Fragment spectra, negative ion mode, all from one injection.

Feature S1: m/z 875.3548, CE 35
75.0083/0.57 C2H3O3-
85.0291/0.17 C4H5O2-
87.0084/0.04
95.0133/0.03
99.0083/0.05 C4H3O3-
113.0239/0.12 C5H5O3-
128.0713/0.07 C6H10NO2-
144.0561/0.49
156.0562/0.04
157.0139/0.04
157.0639/0.12
229.9647/0.03
286.0921/0.04
292.1324/1.00
293.1402/0.12 C14H18FN4O2-
304.1034/0.67
350.8022/0.03
440.4774/0.03
570.2438/0.81
570.2892/0.05
572.0417/0.04
848.5270/0.03
866.0438/0.03
875.3564/0.39 C43H49F2N8O10- precursor
Interpretation: Ion formula probably C43H49F2N8O10-. (p = 0.61). RT = 7.5 min

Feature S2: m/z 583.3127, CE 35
65.0339/0.16
75.0083/0.73 C2H3O3-
76.9336/0.20
85.0291/0.40 C4H5O2-
88.9527/0.15
113.0238/0.87 C5H5O3-
241.1344/0.20
273.1732/0.18
407.2788/0.52 C24H39O5-
489.9479/0.17
492.4842/0.16
583.3077/1.00 C30H47O11- precursor
Interpretation: Tentatively CC(CCC(=O)O)C1CCC2C3C(OC4OC(C(=O)O)C(O)C(O)C4O)C(O)C4CC(O)CCC4(C)C3CCC12C or a related isomer (C30H48O11, [M-H]-). (p = 0.50). RT = 8.0 min.
Ranked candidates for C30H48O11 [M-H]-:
- CC(CCC(=O)O)C1CCC2C3C(OC4OC(C(=O)O)C(O)C(O)C4O)C(O)C4CC(O)CCC4(C)C3CCC12C (14%)
- Cholic acid glucuronide, CC(CCC(=O)O)C1CCC2C3C(O)CC4CC(OC5OC(C(=O)O)C(O)C(O)C5O)CCC4(C)C3CC(O)C12C (5%)
- hyocholate 6-O-(beta-glucuronate), CC(CCC(=O)O)C1CCC2C3C(O)C(OC4OC(C(=O)O)C(O)C(O)C4O)C4CC(O)CCC4(C)C3CCC12C (4%)
- hyocholoyl-24-O-(beta-glucuronate), CC(CCC(=O)OC1OC(C(=O)O)C(O)C(O)C1O)C1CCC2C3C(O)C(O)C4CC(O)CCC4(C)C3CCC12C (4%)
- something else (73%)

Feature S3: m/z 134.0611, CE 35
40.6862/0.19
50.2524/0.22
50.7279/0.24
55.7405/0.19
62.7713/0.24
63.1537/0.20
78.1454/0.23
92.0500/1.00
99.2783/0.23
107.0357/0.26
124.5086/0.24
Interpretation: Ion formula C8H8NO-; adduct and structure open. May be an in-source fragment. Some main peaks are unassigned, so the spectrum may be mixed. RT = 7.4 min

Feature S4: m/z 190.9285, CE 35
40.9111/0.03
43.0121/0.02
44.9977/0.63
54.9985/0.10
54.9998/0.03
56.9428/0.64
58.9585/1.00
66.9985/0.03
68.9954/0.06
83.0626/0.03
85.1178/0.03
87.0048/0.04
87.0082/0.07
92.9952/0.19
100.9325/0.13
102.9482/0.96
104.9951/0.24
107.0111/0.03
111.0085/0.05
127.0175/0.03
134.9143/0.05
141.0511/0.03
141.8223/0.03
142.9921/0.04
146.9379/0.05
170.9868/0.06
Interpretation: Likely inorganic or metal-containing ion. (p = 0.80) The spectrum may be mixed. RT = 7.7 min

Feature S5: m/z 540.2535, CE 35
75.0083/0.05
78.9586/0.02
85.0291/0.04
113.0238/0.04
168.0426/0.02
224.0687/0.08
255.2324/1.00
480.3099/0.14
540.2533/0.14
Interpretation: Tentatively CC12CCC(OC3OC(C(=O)O)C(O)C(O)C3O)CC1CCC1C2C(=O)CC2(C)C1CCC2(O)C(=O)CO or a related isomer (C27H40O11, [M-H]-). The selected precursor is its M+1 isotope peak. (p = 0.52). RT = 7.5 min

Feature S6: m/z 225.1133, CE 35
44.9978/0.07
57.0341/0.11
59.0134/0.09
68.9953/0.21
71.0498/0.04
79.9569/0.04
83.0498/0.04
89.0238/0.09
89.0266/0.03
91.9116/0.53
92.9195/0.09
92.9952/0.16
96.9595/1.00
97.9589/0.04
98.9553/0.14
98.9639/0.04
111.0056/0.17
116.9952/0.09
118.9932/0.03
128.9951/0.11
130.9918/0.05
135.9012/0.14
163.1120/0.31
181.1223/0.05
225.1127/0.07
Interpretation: Ion C12H17O4-, likely [M-H]- of C12H18O4; structure open. Some main peaks are unassigned, so the spectrum may be mixed. The spectrum may be mixed. RT = 7.9 min

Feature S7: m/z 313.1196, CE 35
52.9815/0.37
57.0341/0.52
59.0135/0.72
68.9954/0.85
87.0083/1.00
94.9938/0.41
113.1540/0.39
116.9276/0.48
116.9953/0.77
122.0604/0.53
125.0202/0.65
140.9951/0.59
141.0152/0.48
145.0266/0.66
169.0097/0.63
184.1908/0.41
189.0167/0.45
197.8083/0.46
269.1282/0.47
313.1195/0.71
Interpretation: Ion formula C17H17N2O4-; adduct and structure open. This scan alone may not settle the call. The spectrum may be mixed. RT = 7.6 min

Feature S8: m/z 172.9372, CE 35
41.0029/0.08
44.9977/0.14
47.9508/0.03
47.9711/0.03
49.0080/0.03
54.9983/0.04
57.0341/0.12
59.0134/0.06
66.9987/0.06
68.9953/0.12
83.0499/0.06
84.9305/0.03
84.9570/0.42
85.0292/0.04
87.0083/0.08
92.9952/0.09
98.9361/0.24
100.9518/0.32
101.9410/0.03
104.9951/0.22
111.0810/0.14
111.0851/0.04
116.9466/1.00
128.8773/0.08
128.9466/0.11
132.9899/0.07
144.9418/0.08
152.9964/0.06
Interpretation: Likely inorganic or metal-containing ion. (p = 0.80) The spectrum may be mixed. RT = 7.6 min

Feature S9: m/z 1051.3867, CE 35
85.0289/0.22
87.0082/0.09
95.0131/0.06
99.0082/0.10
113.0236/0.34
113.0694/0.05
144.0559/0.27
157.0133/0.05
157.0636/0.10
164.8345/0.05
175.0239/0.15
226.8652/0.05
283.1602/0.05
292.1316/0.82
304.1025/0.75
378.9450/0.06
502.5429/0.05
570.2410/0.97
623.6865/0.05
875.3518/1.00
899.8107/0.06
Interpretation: No confident match or formula. RT = 7.5 min

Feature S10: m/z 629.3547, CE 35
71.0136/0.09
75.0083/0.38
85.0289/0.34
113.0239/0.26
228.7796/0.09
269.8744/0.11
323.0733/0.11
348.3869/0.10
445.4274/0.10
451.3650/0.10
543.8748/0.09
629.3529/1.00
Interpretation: Unassigned. RT = 7.8 min

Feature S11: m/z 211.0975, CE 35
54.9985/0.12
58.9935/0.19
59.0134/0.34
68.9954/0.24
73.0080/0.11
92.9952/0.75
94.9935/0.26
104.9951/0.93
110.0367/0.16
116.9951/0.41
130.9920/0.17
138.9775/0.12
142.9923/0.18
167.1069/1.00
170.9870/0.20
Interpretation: Ion C11H15O4-, likely [M-H]- of C11H16O4; structure open. Some main peaks are unassigned, so the spectrum may be mixed. RT = 8.0 min

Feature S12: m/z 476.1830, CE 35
59.0135/0.13 C2H3O2-
68.9952/0.11
112.9851/0.24
113.0242/0.10 C5H5O3-
122.0605/0.59 C7H8NO-
134.0611/0.14 C8H8NO-
136.0764/0.16 C8H10NO-
148.0760/0.66 C9H10NO-
150.0917/0.34 C9H12NO-
166.0866/0.54 C9H12NO2-
174.9553/0.14
176.0712/0.11 C10H10NO2-
178.1224/0.12 C11H16NO-
180.0659/0.53 C9H10NO3-
185.8744/0.11
194.0813/1.00 C10H12NO3-
197.0836/0.11 C13H11NO-•
211.0878/0.11
212.1070/0.43 C14H14NO-
219.0767/0.16 C11H11N2O3-
224.0934/0.10 C14H12N2O-•
237.1024/0.87 C15H13N2O-
239.1183/0.56 C15H15N2O-
241.1337/0.24 C15H17N2O-
267.1490/0.25 C17H19N2O-
358.1558/0.21 C24H22O3-•
432.1919/0.85
438.9611/0.12
Interpretation: Ion formula probably C26H26N3O6-. Another ion of the same compound would help confirm this. (p = 0.67). RT = 8.0 min

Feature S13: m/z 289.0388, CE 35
59.0135/0.06 C2H3O2-
66.8992/0.03
79.9568/0.81
80.9647/0.13 HO3S-
87.0081/0.03
92.9953/0.06
96.9595/0.54 HO4S-
109.0289/0.07 C6H5O2-
111.0058/0.06
116.9951/0.13
122.0365/0.10 C7H6O2-•
124.0069/0.04
124.9169/0.03
128.9962/0.06
135.0057/0.07
135.0444/0.25 C8H7O2-
144.9899/0.06
147.0808/0.07 C10H11O-
154.9921/0.05
163.0753/0.06 C10H11O2-
164.9960/0.08
165.0913/0.04
191.0703/0.11 C11H11O3- (H2O4S lost)
209.0808/1.00 C11H13O4- (SO3 lost)
248.8932/0.04
263.7877/0.04
289.0376/0.23 C11H13O7S- precursor
Interpretation: Ion C11H13O7S-, likely [M-H]- of C11H14O7S; structure open. (p = 0.86). RT = 7.5 min.
Ranked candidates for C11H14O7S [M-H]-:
- 3,4-Dihydroxyphenylvaleric acid 4 sulfate, O=C(O)CCCCc1ccc(OS(=O)(=O)O)c(O)c1 (14%)
- something else (86%)

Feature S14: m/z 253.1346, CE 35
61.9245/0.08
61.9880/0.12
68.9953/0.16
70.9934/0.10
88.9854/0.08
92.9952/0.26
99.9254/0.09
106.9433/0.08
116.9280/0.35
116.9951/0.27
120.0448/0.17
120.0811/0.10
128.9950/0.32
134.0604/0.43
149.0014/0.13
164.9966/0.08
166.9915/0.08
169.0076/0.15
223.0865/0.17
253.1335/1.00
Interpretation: Ion formula C16H17N2O-; adduct and structure open. RT = 7.9 min

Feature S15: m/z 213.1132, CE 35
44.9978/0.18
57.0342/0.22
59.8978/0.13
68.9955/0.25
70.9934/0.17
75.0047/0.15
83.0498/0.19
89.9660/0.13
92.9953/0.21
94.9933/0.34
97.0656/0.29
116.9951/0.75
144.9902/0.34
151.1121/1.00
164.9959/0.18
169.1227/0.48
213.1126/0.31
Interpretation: Ion C11H17O4-, likely [M-H]- of C11H18O4; structure open. RT = 7.8 min

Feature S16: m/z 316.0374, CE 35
51.9655/0.44
64.0455/0.46
81.0902/0.45
107.0496/0.49 C7H7O-
133.0524/0.95 C8H7NO-•
149.0475/0.72 C8H7NO2-•
153.0800/0.46
169.0913/0.44
169.8781/0.89
172.0371/1.00 C8H7NNaO2-
187.0066/0.68 C7H7O4S-
220.0042/0.86 C8H7NNaO3S- (C4H4N2O lost)
Interpretation: Likely Acetyl-sulfamethoxazole, CC(=O)Nc1ccc(S(=O)(=O)Nc2cc(C)on2)cc1 (C12H13N3O4S, [M+Na-2H]-). Class: Benzene and substituted derivatives. Another ion of the same compound would help confirm this. (p = 0.85). RT = 7.4 min

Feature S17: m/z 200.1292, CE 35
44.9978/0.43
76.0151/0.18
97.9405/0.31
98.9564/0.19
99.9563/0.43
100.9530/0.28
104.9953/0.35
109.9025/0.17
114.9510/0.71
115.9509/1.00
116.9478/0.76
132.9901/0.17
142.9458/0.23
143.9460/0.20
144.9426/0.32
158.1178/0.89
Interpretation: Ion C10H18NO3-, likely [M-H]- of C10H19NO3; structure open. Some main peaks are unassigned, so the spectrum may be mixed. RT = 8.0 min

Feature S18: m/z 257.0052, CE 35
57.0342/0.14
59.0135/0.10 C2H3O2-
68.9953/0.31 CF3-
70.9934/0.11 C3FO-
75.0048/0.12 C3HF2-
78.9996/0.08 C2HF2O-
83.0497/0.13
87.0083/0.17 C3H3O3-
90.9998/0.08 C3HF2O-
92.9951/0.35 C3F3-
102.9995/1.00 C4HF2O-
104.9952/0.35 C4F3-
116.9279/0.29
118.9922/0.10
120.9901/0.12 C4F3O-
122.9694/0.16
123.0057/0.15 C4H2F3O-
125.0012/0.10
128.9952/0.09
132.9897/0.19 C5F3O-
138.9642/0.16
140.9953/0.14
142.9915/0.08 C4F5-
152.9960/0.22 C5HF4O-
166.9593/0.10
173.0022/0.09 C5H2F5O- (CH2F2O2 lost)
182.9535/0.11
210.9485/0.08
Interpretation: Ion formula probably C6H4F7O3-. (p = 0.63). RT = 7.9 min

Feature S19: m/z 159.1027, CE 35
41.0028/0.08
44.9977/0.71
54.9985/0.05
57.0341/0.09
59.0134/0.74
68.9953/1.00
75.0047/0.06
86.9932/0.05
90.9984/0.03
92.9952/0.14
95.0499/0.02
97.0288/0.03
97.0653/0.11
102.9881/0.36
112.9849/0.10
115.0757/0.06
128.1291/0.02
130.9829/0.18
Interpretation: Ion C8H15O3-, likely [M-H]- of C8H16O3; structure open. Some main peaks are unassigned, so the spectrum may be mixed. The spectrum may be mixed. RT = 7.8 min

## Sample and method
Sample origin: Homo sapiens
Instrument: Thermo Orbitrap Fusion Lumos Tribrid
Method: reversed-phase negative
Time: day 28 after CAR T infusion
Material: bone marrow serum
Treatment: CD19 CAR T cell therapy
Clinical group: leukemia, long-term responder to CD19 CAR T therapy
Run details: outcome: Long-term responders
Data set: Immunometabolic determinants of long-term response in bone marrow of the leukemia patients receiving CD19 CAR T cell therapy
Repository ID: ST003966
